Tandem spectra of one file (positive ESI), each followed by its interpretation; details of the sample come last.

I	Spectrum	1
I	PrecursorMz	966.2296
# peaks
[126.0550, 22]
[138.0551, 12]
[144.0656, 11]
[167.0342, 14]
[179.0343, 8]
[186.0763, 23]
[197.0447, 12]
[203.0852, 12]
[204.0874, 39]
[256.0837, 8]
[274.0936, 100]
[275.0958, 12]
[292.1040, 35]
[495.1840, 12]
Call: Small ions: 144.0656 C6H10NO3+, 138.0551 C7H8NO2+, 126.0550 C6H8NO2+. Eluted at 266 s.

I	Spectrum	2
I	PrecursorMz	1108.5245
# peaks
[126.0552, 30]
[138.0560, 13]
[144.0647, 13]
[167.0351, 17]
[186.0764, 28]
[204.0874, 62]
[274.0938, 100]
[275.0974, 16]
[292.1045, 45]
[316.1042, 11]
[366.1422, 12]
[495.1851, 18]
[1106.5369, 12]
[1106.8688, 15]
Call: Small ions: 144.0647 C6H10NO3+, 126.0552 C6H8NO2+. Eluted at 262 s.

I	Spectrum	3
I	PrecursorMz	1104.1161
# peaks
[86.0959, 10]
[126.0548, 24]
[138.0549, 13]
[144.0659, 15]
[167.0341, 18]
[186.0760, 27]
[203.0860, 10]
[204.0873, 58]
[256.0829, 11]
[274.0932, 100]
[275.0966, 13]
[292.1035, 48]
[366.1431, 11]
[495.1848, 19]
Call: Fragments: 204.0873 C8H14NO5+, 203.0860 C16H11+, 186.0760 C8H12NO4+, 167.0341 C8H7O4+. Tentative composition C48H34NO30+. Eluted at 283 s.

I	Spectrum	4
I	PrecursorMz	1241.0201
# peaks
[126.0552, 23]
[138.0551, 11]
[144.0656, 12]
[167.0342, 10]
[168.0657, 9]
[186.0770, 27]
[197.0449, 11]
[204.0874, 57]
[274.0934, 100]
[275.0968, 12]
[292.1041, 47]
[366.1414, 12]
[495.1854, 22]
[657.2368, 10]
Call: Small ions: 144.0656 C6H10NO3+, 138.0551 C7H8NO2+, 126.0552 C6H8NO2+. Eluted at 258 s.

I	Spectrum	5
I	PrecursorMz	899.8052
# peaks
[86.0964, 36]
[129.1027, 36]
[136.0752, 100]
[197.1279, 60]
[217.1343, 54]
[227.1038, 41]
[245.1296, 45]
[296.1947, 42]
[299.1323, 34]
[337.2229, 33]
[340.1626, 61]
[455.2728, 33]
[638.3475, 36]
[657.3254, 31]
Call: Small ions: 129.1027 C6H13N2O+, 86.0964 C5H12N+. Eluted at 300 s.

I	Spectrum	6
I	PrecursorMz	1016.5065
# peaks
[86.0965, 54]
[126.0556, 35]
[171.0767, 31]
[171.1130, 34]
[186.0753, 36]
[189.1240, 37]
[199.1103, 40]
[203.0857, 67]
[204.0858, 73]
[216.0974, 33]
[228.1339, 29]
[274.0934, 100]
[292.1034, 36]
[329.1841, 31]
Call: Assigned ions: 204.0858 C8H14NO5+, 203.0857 C16H11+. Tentative composition C49H78NO21+. Eluted at 278 s.

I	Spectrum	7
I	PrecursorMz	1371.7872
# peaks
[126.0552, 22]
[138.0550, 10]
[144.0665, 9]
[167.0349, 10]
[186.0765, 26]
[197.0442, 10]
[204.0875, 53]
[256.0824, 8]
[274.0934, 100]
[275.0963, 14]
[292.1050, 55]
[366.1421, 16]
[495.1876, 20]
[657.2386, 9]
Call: Small ions: 138.0550 C7H8NO2+, 126.0552 C6H8NO2+. Eluted at 261 s.

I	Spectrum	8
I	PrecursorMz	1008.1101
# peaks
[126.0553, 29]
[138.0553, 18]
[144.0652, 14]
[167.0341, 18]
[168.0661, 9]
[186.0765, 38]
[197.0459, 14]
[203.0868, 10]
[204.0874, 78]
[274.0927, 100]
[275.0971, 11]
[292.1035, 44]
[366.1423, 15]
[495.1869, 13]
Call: Small ions: 144.0652 C6H10NO3+, 138.0553 C7H8NO2+, 126.0553 C6H8NO2+. Eluted at 263 s.

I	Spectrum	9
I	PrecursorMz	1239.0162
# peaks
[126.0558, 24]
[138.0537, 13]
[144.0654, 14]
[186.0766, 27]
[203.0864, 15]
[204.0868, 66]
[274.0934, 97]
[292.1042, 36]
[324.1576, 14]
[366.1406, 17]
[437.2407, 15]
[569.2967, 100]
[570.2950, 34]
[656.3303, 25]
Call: Small ions: 144.0654 C6H10NO3+. Eluted at 284 s.

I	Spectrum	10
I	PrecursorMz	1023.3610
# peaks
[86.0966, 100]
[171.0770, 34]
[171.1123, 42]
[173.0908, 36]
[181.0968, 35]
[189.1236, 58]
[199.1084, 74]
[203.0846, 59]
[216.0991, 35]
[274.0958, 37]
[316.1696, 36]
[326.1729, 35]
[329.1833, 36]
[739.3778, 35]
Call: Small ions: 86.0966 C5H12N+. Eluted at 291 s.

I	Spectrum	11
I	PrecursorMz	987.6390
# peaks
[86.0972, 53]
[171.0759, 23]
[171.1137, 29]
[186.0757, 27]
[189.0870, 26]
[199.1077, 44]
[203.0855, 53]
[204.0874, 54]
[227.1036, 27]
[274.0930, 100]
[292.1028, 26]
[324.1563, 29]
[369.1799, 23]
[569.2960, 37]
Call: Small ions: 86.0972 C5H12N+. Eluted at 285 s.

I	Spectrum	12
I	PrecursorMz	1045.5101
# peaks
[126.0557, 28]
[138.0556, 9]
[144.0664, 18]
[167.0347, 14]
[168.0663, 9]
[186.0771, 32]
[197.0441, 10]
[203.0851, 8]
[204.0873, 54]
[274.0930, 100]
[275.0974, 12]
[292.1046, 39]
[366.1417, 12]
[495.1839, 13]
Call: Small ions: 138.0556 C7H8NO2+, 126.0557 C6H8NO2+. Eluted at 264 s.

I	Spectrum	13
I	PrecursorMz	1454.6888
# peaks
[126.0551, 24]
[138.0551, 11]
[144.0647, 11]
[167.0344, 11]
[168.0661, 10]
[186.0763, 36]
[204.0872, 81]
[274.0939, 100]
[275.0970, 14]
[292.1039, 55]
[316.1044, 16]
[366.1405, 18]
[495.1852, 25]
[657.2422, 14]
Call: Small ions: 144.0647 C6H10NO3+, 138.0551 C7H8NO2+, 126.0551 C6H8NO2+. Eluted at 267 s.

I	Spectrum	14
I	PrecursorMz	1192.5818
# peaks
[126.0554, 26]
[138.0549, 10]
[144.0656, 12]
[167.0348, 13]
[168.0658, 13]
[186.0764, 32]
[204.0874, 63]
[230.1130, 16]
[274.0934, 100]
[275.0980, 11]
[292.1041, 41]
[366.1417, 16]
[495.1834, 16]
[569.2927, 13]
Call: Small ions: 144.0656 C6H10NO3+, 138.0549 C7H8NO2+, 126.0554 C6H8NO2+. Eluted at 269 s.

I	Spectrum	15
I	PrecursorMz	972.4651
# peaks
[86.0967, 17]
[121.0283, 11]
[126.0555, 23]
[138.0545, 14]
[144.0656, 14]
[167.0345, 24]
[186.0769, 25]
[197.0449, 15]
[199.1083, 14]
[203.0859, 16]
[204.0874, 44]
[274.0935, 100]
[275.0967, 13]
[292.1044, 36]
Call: Small ions: 144.0656 C6H10NO3+, 126.0555 C6H8NO2+, 86.0967 C5H12N+. Eluted at 270 s.

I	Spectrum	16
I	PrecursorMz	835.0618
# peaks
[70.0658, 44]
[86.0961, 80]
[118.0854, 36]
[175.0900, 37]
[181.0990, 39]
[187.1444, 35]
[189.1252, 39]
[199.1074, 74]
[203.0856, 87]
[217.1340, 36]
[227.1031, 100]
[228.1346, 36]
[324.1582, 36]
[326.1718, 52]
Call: Small ions: 118.0854 C5H12NO2+, 86.0961 C5H12N+, 70.0658 C4H8N+. Eluted at 296 s.

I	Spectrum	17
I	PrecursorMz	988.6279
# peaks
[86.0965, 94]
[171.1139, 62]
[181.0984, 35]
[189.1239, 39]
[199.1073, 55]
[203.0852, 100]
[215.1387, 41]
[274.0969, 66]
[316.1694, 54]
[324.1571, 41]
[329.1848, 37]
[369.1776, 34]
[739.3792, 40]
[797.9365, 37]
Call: Small ions: 86.0965 C5H12N+. Eluted at 292 s.

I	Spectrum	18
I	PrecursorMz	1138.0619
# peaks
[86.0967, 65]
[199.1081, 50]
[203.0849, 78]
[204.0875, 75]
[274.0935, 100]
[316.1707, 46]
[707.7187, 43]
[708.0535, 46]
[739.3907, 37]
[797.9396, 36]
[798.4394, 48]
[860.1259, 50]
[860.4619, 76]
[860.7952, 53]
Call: Small ions: 86.0967 C5H12N+. Eluted at 280 s.

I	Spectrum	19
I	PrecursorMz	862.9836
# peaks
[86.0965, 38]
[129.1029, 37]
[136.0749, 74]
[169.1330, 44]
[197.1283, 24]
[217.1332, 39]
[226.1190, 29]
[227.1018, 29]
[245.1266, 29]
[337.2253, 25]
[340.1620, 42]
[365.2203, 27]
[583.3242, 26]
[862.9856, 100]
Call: Small ions: 129.1029 C6H13N2O+, 86.0965 C5H12N+. Eluted at 307 s.

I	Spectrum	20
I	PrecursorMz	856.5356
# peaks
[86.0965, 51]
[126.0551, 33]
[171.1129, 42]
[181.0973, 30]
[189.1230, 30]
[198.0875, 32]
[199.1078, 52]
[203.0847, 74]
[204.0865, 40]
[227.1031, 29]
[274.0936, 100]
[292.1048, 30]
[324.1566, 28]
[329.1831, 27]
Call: Small ions: 126.0551 C6H8NO2+, 86.0965 C5H12N+. Eluted at 288 s.

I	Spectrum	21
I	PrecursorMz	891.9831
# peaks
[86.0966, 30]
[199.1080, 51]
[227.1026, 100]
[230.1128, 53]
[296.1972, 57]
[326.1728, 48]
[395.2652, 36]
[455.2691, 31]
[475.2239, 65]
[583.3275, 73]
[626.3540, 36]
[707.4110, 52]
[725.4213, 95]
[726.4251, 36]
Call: Small ions: 86.0966 C5H12N+. Eluted at 294 s.

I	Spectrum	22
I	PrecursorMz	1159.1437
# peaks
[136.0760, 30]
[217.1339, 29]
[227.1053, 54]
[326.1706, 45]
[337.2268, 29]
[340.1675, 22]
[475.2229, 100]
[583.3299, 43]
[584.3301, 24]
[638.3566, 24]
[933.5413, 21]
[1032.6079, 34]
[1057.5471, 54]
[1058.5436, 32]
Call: Small ions: 136.0760 C8H10NO+. Eluted at 310 s.

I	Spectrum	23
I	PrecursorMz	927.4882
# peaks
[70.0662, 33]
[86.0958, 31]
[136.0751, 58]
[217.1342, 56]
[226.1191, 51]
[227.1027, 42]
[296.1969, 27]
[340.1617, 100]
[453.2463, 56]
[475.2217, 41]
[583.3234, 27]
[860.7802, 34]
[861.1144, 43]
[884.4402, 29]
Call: Small ions: 86.0958 C5H12N+. Eluted at 309 s.

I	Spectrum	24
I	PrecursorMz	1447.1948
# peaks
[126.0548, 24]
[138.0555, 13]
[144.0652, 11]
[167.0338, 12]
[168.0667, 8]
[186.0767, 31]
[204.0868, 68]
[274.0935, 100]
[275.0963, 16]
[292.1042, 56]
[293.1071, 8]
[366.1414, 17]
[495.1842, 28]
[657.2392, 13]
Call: Small ions: 144.0652 C6H10NO3+, 138.0555 C7H8NO2+. Eluted at 267 s.

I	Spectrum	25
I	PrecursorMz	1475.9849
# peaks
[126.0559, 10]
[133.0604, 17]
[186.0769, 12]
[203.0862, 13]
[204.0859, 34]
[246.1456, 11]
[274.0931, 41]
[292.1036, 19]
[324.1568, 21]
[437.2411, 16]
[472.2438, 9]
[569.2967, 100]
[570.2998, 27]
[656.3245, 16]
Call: No confident match or formula. Eluted at 271 s.

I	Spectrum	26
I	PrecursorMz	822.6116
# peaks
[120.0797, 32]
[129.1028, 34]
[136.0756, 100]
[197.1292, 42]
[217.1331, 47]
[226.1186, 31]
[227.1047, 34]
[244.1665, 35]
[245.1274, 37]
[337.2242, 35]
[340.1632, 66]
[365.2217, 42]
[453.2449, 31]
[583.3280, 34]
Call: Small ions: 129.1028 C6H13N2O+. Eluted at 299 s.

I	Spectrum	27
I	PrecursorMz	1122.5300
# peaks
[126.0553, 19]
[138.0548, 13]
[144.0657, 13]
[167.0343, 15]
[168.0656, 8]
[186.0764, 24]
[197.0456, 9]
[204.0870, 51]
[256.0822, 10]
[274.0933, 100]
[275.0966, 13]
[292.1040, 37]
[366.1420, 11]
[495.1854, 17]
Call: Small ions: 126.0553 C6H8NO2+. Eluted at 265 s.

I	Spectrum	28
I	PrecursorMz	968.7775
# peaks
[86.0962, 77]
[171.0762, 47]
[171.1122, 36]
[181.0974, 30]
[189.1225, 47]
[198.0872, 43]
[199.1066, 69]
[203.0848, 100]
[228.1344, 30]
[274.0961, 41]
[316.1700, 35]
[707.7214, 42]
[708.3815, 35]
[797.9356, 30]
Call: Small ions: 86.0962 C5H12N+. Eluted at 297 s.

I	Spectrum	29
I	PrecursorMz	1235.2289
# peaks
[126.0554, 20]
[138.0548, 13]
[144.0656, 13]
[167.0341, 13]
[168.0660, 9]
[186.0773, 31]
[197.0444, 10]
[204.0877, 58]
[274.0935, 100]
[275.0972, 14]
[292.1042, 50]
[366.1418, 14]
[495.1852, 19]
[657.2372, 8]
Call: Small ions: 144.0656 C6H10NO3+, 126.0554 C6H8NO2+. Eluted at 260 s.

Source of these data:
Source given for the study: food metagenome
Instrument: maXis
Study design: Untargeted LC-MS/MS of peanut-based food products (peanut powder with amylase, corn-soy blends, ready-to-use supplementary food) extracted with ethanol or methanol. The design compares extraction solvents across products.
Material: ready-to-use supplementary food
Extract: methanol
Method: C18 RP-UHPLC maXis positive
Title: Peanut powders and RUSF
Accession: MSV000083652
